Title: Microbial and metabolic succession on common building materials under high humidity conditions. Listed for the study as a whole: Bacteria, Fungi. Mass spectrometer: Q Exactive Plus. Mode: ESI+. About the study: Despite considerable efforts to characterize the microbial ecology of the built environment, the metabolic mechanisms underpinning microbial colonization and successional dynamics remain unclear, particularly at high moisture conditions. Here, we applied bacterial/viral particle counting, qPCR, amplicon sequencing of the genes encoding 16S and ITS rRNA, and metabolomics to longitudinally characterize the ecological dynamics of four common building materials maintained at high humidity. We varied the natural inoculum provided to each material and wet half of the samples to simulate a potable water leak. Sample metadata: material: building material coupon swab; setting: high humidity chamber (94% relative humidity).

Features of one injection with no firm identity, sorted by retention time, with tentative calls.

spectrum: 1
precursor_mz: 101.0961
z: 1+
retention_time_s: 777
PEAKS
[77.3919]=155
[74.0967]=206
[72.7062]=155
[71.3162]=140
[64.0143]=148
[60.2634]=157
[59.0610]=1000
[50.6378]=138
Tentative composition C6H13O+. Much of the strong signal is not assigned to this ion.

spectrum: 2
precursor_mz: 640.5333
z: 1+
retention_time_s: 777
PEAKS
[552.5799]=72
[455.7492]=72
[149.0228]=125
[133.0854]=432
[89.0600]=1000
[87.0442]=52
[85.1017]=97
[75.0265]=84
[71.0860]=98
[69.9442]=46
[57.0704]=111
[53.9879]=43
Tentatively CCCCCCCCCCCCCCCCCCOCCOCCOCCOCCOCCOCCOCCOCCO or a related isomer (C34H70O9, [M+NH4]+).
Chance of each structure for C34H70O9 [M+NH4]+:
CCCCCCCCCCCCCCCCCCOCCOCCOCCOCCOCCOCCOCCOCCO: 0.59
none of these: 0.41
Fragment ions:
m/z 57.0704 C4H9+
m/z 71.0860 C5H11+
m/z 85.1017 C6H13+
m/z 87.0442 C4H7O2+
m/z 149.0228 C8H5O3+

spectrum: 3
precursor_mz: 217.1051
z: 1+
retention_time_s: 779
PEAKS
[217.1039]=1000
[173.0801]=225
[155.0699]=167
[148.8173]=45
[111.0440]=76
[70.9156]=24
Candidate ion formulas, none certain: C10H17O5+ (score 0.24, explains 76%).

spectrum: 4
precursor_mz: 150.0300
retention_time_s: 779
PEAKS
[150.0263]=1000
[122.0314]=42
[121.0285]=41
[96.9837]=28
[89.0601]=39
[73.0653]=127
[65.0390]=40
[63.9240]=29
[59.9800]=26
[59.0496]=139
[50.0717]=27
Small ions: 73.0653 C4H9O+, 59.0496 C3H7O+.

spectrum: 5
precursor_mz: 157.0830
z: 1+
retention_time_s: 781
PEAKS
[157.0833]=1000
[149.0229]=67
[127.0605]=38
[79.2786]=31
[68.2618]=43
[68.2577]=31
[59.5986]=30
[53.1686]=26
Tentative composition C6H14NaO3+. This ion alone may not settle the call.

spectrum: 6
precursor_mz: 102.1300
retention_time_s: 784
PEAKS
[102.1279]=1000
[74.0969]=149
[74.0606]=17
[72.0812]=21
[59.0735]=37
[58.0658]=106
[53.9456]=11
Ion C6H16N+, likely [M+H]+ of C6H15N; structure open.
Chance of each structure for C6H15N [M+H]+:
Triethylamine, CCN(CC)CC: 0.32
hexylamine, CCCCCCN: 0.23
methanidyl(pentan-2-yl)azanium, [CH2-][NH2+]C(C)CCC: 0.06
N,N-dimethylbutylamine, CCCCN(C)C: 0.03
none of these: 0.36
Fragment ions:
m/z 58.0658 C3H8N+ (loss of C3H8)
m/z 72.0812 C4H10N+ (loss of C2H6)
m/z 74.0969 C4H12N+ (loss of C2H4)
m/z 102.1279 C6H16N+ precursor

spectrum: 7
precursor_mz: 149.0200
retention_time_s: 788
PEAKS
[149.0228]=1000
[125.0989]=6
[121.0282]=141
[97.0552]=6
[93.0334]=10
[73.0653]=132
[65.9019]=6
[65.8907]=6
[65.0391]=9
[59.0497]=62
The ion is C8H5O3+.

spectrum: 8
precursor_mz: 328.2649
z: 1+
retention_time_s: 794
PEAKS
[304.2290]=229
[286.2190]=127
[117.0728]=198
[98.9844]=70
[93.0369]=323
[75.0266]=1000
Candidate ion formulas, none certain: C19H38NOS+ (score 0.31, explains 63%). Neutral losses: C3H6 to 286.2190.

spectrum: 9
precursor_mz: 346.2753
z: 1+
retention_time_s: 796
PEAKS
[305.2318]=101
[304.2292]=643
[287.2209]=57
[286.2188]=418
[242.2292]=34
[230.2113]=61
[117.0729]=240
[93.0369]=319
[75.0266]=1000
Candidate ion formulas, none certain: C19H40NO2S+ (score 0.19, explains 81%). Neutral losses: C3H6 to 304.2292.

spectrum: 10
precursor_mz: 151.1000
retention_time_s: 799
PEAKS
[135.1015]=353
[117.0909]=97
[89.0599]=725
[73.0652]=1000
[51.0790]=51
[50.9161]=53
No confident match or formula.

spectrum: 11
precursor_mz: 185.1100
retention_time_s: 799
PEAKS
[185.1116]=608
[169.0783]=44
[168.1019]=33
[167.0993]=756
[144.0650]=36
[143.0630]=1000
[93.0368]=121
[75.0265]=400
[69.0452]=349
Neutral losses: H2O to 167.0993, C3H6 to 143.0630. Small ions: 69.0452 C3H5N2+.

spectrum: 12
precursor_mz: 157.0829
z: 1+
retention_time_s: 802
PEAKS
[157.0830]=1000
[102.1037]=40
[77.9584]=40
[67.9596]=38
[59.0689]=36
The ion is C6H14NaO3+. This ion alone may not settle the call.

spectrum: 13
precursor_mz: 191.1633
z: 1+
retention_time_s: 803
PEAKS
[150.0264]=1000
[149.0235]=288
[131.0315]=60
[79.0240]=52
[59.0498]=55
Tentative composition C10H23O3+. This spectrum alone may not be enough to confirm it. Much of the strong signal is not assigned to this ion.

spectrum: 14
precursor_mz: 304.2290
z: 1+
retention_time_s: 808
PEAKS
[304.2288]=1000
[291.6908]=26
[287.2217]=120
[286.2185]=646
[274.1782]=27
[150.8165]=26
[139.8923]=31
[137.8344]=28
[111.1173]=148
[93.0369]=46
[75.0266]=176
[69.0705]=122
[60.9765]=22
Candidate ion formulas, none certain: C16H34NO2S+ (score 0.44, explains 62%). Neutral losses: H2O to 286.2185. Small ions: 111.1173 C8H15+, 69.0705 C5H9+.

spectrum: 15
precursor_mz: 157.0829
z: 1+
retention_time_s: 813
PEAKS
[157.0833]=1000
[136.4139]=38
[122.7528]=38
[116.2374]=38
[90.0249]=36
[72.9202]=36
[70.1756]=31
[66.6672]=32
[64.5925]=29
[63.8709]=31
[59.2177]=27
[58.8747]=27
Tentative composition C6H14NaO3+. This ion alone may not settle the call.

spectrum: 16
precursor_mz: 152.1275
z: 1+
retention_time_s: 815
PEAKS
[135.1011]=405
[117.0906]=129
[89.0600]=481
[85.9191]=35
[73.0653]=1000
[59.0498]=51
Likely 2-(2-Ethoxyethoxy)ethanol, CCOCCOCCO (C6H14O3, [M+NH4]+).
Chance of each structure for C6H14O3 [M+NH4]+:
2-(2-Ethoxyethoxy)ethanol, CCOCCOCCO: 0.81
none of these: 0.19
Fragment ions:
m/z 59.0498 C3H7O+ (loss of C3H11NO2)
m/z 73.0653 C4H9O+ (*CCOCC)
m/z 89.0600 C4H9O2+ (loss of C2H9NO)
m/z 117.0906 C6H13O2+ (loss of H2O + NH3)
m/z 135.1011 C6H15O3+ (loss of NH3)

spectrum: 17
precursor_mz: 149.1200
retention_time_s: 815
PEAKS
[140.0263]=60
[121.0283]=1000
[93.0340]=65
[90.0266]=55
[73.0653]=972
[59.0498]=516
No annotation.

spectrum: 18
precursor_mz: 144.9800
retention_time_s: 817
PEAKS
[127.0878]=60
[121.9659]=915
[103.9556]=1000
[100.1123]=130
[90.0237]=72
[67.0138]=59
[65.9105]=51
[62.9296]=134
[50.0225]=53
Reads as inorganic or metal-containing ion.

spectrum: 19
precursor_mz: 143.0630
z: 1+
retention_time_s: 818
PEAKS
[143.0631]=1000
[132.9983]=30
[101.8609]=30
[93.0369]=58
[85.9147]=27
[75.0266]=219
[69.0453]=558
Ion C6H11N2S+, likely [M+H]+ of C6H10N2S; structure open. A better scan would help confirm this.
Fragment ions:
m/z 69.0453 C3H5N2+ (loss of C3H6S)
m/z 75.0266 C3H7S+ (loss of C3H4N2)
m/z 143.0631 C6H11N2S+ precursor

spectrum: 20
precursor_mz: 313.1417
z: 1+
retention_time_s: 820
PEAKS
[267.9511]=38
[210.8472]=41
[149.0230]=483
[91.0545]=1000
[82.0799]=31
[M+H]+ of C19H20O4; probably Benzyl butyl phthalate, CCCCOC(=O)c1ccccc1C(=O)OCc1ccccc1 or a near isomer. Likely class: Benzene and substituted derivatives.
Chance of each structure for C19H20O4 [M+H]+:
Benzyl butyl phthalate, CCCCOC(=O)c1ccccc1C(=O)OCc1ccccc1: 0.90
none of these: 0.10
Fragment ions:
m/z 91.0545 C7H7+
m/z 149.0230 C8H5O3+

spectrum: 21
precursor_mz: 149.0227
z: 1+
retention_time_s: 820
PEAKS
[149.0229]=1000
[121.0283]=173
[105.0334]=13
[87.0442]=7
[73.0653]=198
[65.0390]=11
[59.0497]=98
The ion is C8H5O3+. A better scan would help confirm this.

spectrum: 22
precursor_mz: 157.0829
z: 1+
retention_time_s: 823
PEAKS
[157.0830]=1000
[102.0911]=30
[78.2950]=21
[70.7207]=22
The ion is C6H14NaO3+. This ion alone may not settle the call.

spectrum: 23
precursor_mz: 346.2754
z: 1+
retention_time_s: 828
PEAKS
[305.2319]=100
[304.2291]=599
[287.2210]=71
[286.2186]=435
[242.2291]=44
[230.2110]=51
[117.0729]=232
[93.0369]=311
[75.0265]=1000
Candidate ion formulas, none certain: C19H40NO2S+ (score 0.11, explains 80%). Neutral losses: C3H6 to 304.2291.

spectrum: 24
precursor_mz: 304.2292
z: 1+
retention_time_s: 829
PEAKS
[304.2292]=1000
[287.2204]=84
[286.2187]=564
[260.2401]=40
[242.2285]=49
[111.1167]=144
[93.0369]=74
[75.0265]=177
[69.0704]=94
Candidate ion formulas, none certain: C16H34NO2S+ (score 0.55, explains 71%). The first would be C16H33NO2S as [M+H]+. Assuming C16H34NO2S+: fragment formulas: 286.2187 C16H32NOS+, 260.2401 C15H34NS+, 111.1167 C8H15+, 93.0369 C3H9OS+, 75.0265 C3H7S+, 69.0704 C5H9+. Neutral losses: H2O to 286.2187.

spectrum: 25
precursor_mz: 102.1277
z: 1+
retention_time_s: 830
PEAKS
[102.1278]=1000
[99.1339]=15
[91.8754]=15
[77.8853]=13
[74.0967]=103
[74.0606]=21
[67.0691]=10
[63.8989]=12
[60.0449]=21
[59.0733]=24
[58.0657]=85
Ion C6H16N+, likely [M+H]+ of C6H15N; structure open. Likely class: Organonitrogen compounds. A better scan would help confirm this.
Chance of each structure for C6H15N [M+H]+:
Triethylamine, CCN(CC)CC: 0.37
hexylamine, CCCCCCN: 0.22
methanidyl(3-methylbutyl)azanium, [CH2-][NH2+]CCC(C)C: 0.04
none of these: 0.37
Fragment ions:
m/z 58.0657 C3H8N+ (loss of C3H8)
m/z 74.0967 C4H12N+ (loss of C2H4)
m/z 102.1278 C6H16N+ precursor
